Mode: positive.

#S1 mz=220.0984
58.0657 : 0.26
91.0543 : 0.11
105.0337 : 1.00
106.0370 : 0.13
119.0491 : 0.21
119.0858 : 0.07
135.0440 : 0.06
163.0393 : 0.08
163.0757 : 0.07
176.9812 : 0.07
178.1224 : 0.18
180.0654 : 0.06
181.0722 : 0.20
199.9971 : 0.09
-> Fragments with one fitting formula: 119.0858 C9H11+, 91.0543 C7H7+, 58.0657 C3H8N+. Formula: undetermined. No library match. It comes off at 215 s.

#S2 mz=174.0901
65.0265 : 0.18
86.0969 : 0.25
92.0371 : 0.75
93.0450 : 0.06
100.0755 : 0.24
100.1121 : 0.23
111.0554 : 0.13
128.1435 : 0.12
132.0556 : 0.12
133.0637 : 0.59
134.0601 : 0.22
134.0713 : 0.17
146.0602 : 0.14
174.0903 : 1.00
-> Fragments with one fitting formula: 134.0713 C7H8N3+, 132.0556 C7H6N3+, 100.1121 C6H14N+, 86.0969 C5H12N+. Possible markers: 86.0969 (leucine or isoleucine immonium). Formula: undetermined. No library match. It comes off at 353 s.

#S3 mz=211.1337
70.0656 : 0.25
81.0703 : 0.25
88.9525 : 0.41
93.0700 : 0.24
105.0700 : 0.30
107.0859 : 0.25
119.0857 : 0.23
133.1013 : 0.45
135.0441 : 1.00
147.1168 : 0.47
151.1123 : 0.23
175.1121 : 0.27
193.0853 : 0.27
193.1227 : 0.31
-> Neutral losses: H2O to 193.1227, 2 H2O to 175.1121, C2H4O2 to 151.1123, CH2O2 + H2O to 147.1168. Fragments with one fitting formula: 151.1123 C10H15O+, 147.1168 C11H15+, 133.1013 C10H13+, 119.0857 C9H11+, 107.0859 C8H11+, 105.0700 C8H9+, 93.0700 C7H9+, 81.0703 C6H9+. Formula: undetermined. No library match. It comes off at 199 s.

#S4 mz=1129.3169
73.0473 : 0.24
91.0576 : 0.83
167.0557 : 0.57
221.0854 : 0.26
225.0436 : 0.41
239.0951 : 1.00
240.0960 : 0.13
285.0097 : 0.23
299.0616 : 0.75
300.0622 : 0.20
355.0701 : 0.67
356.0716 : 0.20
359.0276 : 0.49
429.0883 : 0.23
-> Reads as siloxane background ion. It comes off at 453 s.

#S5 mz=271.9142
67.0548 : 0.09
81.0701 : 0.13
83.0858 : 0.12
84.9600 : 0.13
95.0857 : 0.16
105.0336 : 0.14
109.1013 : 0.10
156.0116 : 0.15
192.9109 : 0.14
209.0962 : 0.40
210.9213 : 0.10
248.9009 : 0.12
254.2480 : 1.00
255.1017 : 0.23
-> Fragments with one fitting formula: 67.0548 C5H7+. Formula: undetermined. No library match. It comes off at 194 s.

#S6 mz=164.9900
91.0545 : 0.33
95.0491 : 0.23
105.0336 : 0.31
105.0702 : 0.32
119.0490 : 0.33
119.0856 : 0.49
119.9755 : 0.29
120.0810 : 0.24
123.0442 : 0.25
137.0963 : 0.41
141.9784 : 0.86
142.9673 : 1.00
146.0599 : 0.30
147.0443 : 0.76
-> Formula: undetermined. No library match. It comes off at 498 s.

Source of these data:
Acquired on: Q Exactive
Study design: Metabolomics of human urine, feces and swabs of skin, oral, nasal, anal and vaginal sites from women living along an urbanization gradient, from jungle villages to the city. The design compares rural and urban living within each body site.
Run type: blank
Method: C18 positive ESI, Q Exactive
Data set: Amerindians UrbanizationGradient
Tags: feces, urine, skin, urban
Repository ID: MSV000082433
